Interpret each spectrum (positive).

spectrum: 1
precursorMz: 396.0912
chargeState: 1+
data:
  - [77.881, 1]
  - [83.965, 1]
  - [94.998, 1, "CH3O5+"]
  - [104.990, 1]
  - [109.102, 1, "C8H13+"]
  - [109.956, 1]
  - [110.061, 5]
  - [128.108, 2]
  - [138.055, 15, "C7H8NO2+"]
  - [147.118, 1]
  - [181.158, 1]
  - [185.045, 7, "C8H9O5+"]
  - [203.073, 1]
  - [216.030, 1, "C11H6NO4+"]
  - [231.050, 2, "C9H11O7+"]
  - [234.038, 14, "C9H9NNaO5+"]
  - [235.044, 2]
  - [240.968, 1]
  - [260.786, 1]
  - [385.016, 1]
  - [396.091, 100, "precursor"]
Interpretation: [M+Na]+ of C15H19NO10; a weak lead is DIMBOA + O-Hex, COc1ccc2c(c1)OC(OC1OC(CO)C(O)C(O)C1O)C(=O)N2O or something close to it. It comes off at 73 s.
Possible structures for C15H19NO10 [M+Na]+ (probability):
- DIMBOA + O-Hex, COc1ccc2c(c1)OC(OC1OC(CO)C(O)C(O)C1O)C(=O)N2O 66%
- not listed 34%

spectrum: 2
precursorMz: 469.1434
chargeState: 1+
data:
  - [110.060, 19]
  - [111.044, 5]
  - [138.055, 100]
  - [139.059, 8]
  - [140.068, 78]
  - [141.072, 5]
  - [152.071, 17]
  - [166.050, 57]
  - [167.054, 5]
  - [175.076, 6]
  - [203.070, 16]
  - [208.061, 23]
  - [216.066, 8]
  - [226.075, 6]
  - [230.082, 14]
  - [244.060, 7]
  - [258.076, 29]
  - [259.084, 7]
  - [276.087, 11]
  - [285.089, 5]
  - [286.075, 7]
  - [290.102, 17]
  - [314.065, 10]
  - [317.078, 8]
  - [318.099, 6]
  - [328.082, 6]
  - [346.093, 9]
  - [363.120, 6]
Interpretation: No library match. Ranked ion formulas (unconfirmed): C18H26N2NaO11+ (score 0.10, explains 94%). By mass alone: 152.071 C8H10NO2+, 138.055 C7H8NO2+, 111.044 C6H7O2+, 110.060 C6H8NO+. It comes off at 73 s.

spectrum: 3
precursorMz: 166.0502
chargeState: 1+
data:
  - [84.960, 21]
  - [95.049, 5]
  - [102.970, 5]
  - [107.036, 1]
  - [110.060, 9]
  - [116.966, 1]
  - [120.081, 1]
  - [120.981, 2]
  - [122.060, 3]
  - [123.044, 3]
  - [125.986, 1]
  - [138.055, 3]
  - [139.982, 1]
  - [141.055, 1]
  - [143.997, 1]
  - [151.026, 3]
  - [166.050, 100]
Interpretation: Reads as calcium adduct ion (CaC2H12N3O3+). It comes off at 76 s.

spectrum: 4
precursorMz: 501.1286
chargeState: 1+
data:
  - [76.022, 13, "C2H6NS+"]
  - [76.040, 6, "C2H6NO2+"]
  - [86.007, 4, "C3H4NS+"]
  - [104.017, 20, "C3H6NOS+"]
  - [116.018, 3]
  - [130.051, 9]
  - [138.055, 19, "C7H8NO2+"]
  - [140.070, 56, "C7H10NO2+"]
  - [141.073, 3]
  - [143.028, 27, "C5H7N2OS+"]
  - [162.024, 8]
  - [166.052, 13]
  - [171.025, 12, "C2H7N2O7+"]
  - [177.034, 7]
  - [179.051, 8]
  - [189.033, 100]
  - [190.039, 8]
  - [191.030, 3]
  - [207.046, 8]
  - [233.062, 5, "C4H13N2O9+"]
  - [261.054, 16]
  - [269.060, 6]
Interpretation: Best ion formula, uncertain: C19H25N4O10S+. It comes off at 75 s.

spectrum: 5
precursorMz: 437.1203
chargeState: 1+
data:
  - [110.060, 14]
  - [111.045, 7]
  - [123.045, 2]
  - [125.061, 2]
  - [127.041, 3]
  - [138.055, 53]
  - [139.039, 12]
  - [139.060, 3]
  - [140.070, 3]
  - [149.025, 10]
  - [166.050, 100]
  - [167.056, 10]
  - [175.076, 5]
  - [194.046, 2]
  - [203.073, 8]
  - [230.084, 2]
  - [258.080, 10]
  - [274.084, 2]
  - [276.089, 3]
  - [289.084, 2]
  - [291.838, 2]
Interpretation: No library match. Formula: undetermined. By mass alone: 139.039 C7H7O3+, 138.055 C7H8NO2+, 111.045 C6H7O2+, 110.060 C6H8NO+. It comes off at 77 s.

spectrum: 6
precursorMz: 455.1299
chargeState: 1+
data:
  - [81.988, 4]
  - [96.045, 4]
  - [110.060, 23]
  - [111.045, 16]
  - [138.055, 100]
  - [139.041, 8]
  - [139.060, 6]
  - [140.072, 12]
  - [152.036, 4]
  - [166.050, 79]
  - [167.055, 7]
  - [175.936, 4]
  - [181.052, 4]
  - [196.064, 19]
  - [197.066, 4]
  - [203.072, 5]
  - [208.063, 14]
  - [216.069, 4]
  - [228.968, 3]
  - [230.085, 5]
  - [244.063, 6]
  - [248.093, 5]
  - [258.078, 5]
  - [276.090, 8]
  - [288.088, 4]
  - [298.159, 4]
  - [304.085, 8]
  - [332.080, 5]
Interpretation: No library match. Formula: undetermined. By mass alone: 138.055 C7H8NO2+, 110.060 C6H8NO+. It comes off at 81 s.

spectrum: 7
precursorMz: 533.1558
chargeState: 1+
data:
  - [84.045, 11, "C4H6NO+"]
  - [130.050, 22, "C5H8NO3+"]
  - [131.045, 9, "C4H7N2O3+"]
  - [138.055, 10, "C7H8NO2+"]
  - [162.022, 9, "C5H8NO3S+"]
  - [166.050, 15, "C8H8NO3+"]
  - [170.027, 13, "C7H8NO2S+"]
  - [172.043, 8, "C7H10NO2S+"]
  - [177.033, 91]
  - [179.049, 17]
  - [196.043, 100, "C9H10NO2S+"]
  - [197.046, 12]
  - [198.022, 42, "C8H8NO3S+"]
  - [210.022, 44, "C9H8NO3S+"]
  - [231.043, 12]
  - [233.059, 12]
  - [234.022, 8, "C11H8NO3S+"]
  - [251.048, 37]
  - [252.036, 11, "C7H10NO9+"]
  - [284.058, 10, "C12H14NO5S+"]
  - [288.064, 10]
  - [299.070, 31, "C12H15N2O5S+"]
  - [306.075, 9]
  - [337.048, 14, "C14H13N2O6S+"]
  - [354.075, 16, "C14H16N3O6S+"]
  - [372.086, 13, "C14H18N3O7S+"]
  - [426.097, 10, "C17H20N3O8S+"]
  - [533.155, 10, "precursor"]
Interpretation: Likely formula C20H28N4O11S ([M+H]+, ion C20H29N4O11S+). Likely class: Carboxylic acids and derivatives. It comes off at 74 s.

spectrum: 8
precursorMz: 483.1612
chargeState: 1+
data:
  - [75.044, 19, "C3H7O2+"]
  - [110.060, 22, "C6H8NO+"]
  - [138.055, 100, "C7H8NO2+"]
  - [140.069, 14]
  - [152.071, 18, "C8H10NO2+"]
  - [166.050, 26, "C8H8NO3+"]
  - [196.061, 65, "C9H10NO4+"]
  - [203.070, 18, "C12H11O3+"]
  - [208.061, 17, "C10H10NO4+"]
  - [224.056, 27, "C10H10NO5+"]
  - [230.081, 27, "C13H12NO3+"]
  - [238.071, 36, "C11H12NO5+"]
  - [240.090, 11, "C14H12N2O2+•"]
  - [258.076, 66, "C14H12NO4+"]
  - [259.081, 16]
  - [271.070, 20, "C14H11N2O4+"]
  - [275.106, 11, "C19H15O2+"]
  - [285.092, 15]
  - [290.102, 28, "C15H16NO5+"]
  - [299.066, 15]
  - [303.103, 11]
  - [313.084, 14]
  - [327.061, 23]
  - [331.092, 16, "C16H15N2O6+"]
  - [359.087, 21]
  - [363.125, 11]
  - [387.082, 13, "C18H15N2O8+ loss of C3H12O3"]
  - [405.093, 15, "C18H17N2O9+ loss of C3H10O2"]
Interpretation: Best ion formula, uncertain: C21H27N2O11+. It comes off at 78 s.

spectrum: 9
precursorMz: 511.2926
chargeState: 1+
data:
  - [84.081, 11, "C5H10N+"]
  - [98.098, 19]
  - [100.076, 6, "C5H10NO+"]
  - [109.028, 3]
  - [112.113, 6, "C7H14N+"]
  - [119.050, 3]
  - [122.888, 2]
  - [129.140, 4]
  - [140.070, 7]
  - [155.037, 3]
  - [155.118, 25, "C8H15N2O+"]
  - [159.872, 3]
  - [166.052, 6]
  - [169.138, 3]
  - [214.194, 6]
  - [229.205, 6]
  - [251.051, 5]
  - [251.070, 21, "C16H11O3+"]
  - [265.086, 32, "C17H13O3+"]
  - [322.147, 4]
  - [419.203, 3]
  - [458.841, 4]
  - [476.265, 12]
  - [493.281, 100, "C28H37N4O4+ loss of H2O"]
  - [494.285, 44]
  - [511.292, 43, "precursor"]
Interpretation: Likely formula C28H38N4O5 ([M+H]+, ion C28H39N4O5+). This scan alone may not settle the call. It comes off at 76 s.

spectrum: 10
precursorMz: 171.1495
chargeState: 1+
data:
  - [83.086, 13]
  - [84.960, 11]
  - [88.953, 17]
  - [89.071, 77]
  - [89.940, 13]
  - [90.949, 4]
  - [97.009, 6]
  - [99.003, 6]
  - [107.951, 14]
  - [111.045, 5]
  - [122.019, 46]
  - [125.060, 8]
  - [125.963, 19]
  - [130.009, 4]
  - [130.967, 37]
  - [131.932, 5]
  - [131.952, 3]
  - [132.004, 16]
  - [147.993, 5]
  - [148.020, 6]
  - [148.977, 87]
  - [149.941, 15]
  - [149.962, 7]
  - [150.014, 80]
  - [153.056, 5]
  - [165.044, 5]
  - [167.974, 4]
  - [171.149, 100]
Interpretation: Best ion formula, uncertain: C9H19N2O+. This scan alone may not settle the call. Much of the strong signal is not assigned to this ion. It comes off at 76 s.

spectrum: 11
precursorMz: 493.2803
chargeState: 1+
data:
  - [84.082, 3, "C5H10N+"]
  - [98.097, 10, "C6H12N+"]
  - [100.070, 2]
  - [100.076, 7, "C5H10NO+"]
  - [112.106, 2]
  - [112.113, 4, "C7H14N+"]
  - [113.072, 3, "C5H9N2O+"]
  - [124.088, 6, "C6H10N3+"]
  - [129.139, 5, "C7H17N2+"]
  - [155.120, 17]
  - [164.185, 2]
  - [200.178, 3]
  - [214.194, 4]
  - [229.206, 11]
  - [251.070, 21, "C16H11O3+"]
  - [265.086, 26, "C17H13O3+"]
  - [266.091, 4]
  - [348.128, 4]
  - [419.202, 3]
  - [450.249, 4]
  - [464.255, 18, "C27H34N3O4+ loss of CH3N"]
  - [465.263, 5, "C27H35N3O4+•"]
  - [476.262, 3]
  - [493.281, 100, "precursor"]
Interpretation: Likely formula C28H36N4O4 ([M+H]+, ion C28H37N4O4+). It comes off at 77 s.
Possible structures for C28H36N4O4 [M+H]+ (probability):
- O=C1C2c3cc(ccc3OC2c2ccc(O)cc2)C2CC(O)=NCCCN1CCCCNCCCN2 35%
- O=C1CC2NCCCNCCCCN(CCCN1)C(=O)C=Cc1ccc(O)c(c1)Oc1ccc2cc1 6%
- O=C1CC2NCCCNCCCCN(CCCN1)C(=O)C1c3c(cccc32)OC1c1ccc(O)cc1 5%
- not listed 54%

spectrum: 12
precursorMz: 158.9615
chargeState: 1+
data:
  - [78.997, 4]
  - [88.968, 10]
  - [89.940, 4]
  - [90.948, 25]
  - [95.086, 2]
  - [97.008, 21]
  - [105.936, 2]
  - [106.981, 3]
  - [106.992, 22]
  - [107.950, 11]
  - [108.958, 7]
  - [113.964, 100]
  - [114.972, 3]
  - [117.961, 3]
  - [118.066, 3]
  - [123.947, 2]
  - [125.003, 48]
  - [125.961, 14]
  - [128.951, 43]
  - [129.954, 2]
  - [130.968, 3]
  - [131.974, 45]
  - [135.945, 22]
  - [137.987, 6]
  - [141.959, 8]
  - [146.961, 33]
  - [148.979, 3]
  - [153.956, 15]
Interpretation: Likely inorganic or metal-containing ion. It comes off at 78 s.

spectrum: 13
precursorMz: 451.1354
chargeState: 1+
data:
  - [110.061, 19, "C6H8NO+"]
  - [122.061, 6]
  - [136.041, 6]
  - [138.055, 61, "C7H8NO2+"]
  - [139.040, 9, "C7H7O3+"]
  - [166.050, 100, "C8H8NO3+"]
  - [167.055, 5]
  - [168.067, 6]
  - [196.060, 36, "C9H10NO4+"]
  - [203.072, 7]
  - [224.058, 7]
  - [230.083, 16, "C16H10N2+•"]
  - [238.054, 6]
  - [238.075, 24]
  - [257.097, 6, "C19H13O+"]
  - [258.076, 36, "C14H12NO4+"]
  - [271.074, 11]
  - [285.089, 7]
  - [290.106, 6]
  - [299.069, 7]
  - [303.101, 10]
  - [313.087, 6, "C9H17N2O10+"]
  - [341.082, 9]
  - [345.113, 9]
  - [359.093, 25]
  - [385.824, 5]
  - [391.117, 14]
  - [409.162, 6]
Interpretation: Best ion formula, uncertain: C20H23N2O10+. It comes off at 78 s.

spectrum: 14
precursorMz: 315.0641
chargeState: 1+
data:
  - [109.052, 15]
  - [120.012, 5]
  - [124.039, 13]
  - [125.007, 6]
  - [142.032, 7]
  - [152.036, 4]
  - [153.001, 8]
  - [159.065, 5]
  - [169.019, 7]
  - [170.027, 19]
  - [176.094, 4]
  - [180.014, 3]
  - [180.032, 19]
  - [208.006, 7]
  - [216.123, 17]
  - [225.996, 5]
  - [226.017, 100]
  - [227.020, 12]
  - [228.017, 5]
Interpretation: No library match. Ranked ion formulas (unconfirmed): C12H15N2O6S+ (score 0.16, explains 75%). By mass alone: 159.065 C7H11O4+, 124.039 C6H6NO2+. It comes off at 79 s.

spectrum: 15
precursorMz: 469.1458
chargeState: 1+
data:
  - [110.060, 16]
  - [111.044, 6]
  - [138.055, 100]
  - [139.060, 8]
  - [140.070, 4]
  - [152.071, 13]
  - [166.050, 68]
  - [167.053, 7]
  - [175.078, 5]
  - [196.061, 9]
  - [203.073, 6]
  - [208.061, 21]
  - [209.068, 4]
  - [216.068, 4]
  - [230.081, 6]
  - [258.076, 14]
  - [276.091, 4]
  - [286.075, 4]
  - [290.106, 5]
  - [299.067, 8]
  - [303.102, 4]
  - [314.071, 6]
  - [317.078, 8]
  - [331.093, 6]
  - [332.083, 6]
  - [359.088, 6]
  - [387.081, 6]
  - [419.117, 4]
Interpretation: Likely metal adduct ion. It comes off at 79 s.

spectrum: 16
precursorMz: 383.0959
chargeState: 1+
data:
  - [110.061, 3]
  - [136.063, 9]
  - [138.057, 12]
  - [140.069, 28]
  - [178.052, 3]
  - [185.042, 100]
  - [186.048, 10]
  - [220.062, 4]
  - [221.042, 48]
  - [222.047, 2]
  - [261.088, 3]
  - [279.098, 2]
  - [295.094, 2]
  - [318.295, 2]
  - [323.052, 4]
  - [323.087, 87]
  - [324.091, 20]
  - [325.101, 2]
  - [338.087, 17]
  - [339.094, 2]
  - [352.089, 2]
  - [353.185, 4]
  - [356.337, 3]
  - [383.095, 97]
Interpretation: Best ion formula, uncertain: C15H20NaO10+. This scan alone may not settle the call. It comes off at 75 s.

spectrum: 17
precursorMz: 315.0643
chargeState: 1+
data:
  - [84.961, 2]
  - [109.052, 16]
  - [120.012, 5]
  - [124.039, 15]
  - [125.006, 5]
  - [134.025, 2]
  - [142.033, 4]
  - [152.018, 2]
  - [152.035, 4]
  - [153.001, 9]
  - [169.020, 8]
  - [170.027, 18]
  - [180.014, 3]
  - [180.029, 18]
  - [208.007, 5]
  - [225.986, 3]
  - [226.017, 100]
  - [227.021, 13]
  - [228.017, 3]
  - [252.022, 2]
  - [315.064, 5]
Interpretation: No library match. Ranked ion formulas (unconfirmed): C12H15N2O6S+ (score 0.66, explains 74%). Top candidate: [M+H]+ of C12H14N2O6S. Assuming C12H15N2O6S+: fragment formulas: 226.017 C9H8NO4S+, 208.007 C9H6NO3S+, 180.029 C8H6NO4+, 170.027 C7H8NO2S+, 153.001 C7H5O2S+, 125.006 C6H5OS+, 124.039 C6H6NO2+, 120.012 C3H6NO2S+. It comes off at 73 s.

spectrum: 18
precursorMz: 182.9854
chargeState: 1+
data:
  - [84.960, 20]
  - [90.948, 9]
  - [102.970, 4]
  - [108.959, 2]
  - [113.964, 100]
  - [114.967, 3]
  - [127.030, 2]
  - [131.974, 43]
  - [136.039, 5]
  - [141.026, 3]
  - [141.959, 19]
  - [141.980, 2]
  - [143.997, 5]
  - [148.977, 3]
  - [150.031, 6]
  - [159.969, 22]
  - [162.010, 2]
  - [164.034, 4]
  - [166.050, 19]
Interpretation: Likely inorganic or metal-containing ion. It comes off at 77 s.

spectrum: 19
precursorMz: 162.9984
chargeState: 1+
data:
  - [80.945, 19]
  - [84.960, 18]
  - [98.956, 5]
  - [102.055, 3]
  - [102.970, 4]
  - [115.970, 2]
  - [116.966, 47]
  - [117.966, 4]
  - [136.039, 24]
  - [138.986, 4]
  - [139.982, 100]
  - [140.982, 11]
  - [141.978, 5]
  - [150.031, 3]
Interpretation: Likely inorganic or metal-containing ion. It comes off at 79 s.

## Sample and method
Organism: Zea mays
Instrument: Q-Exactive
Preparation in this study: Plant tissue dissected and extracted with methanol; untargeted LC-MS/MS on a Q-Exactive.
Extract: methanol
Material: corn plant tissue
Treatment: untreated control
Title: Corn-Bacillus Interaction V
Repository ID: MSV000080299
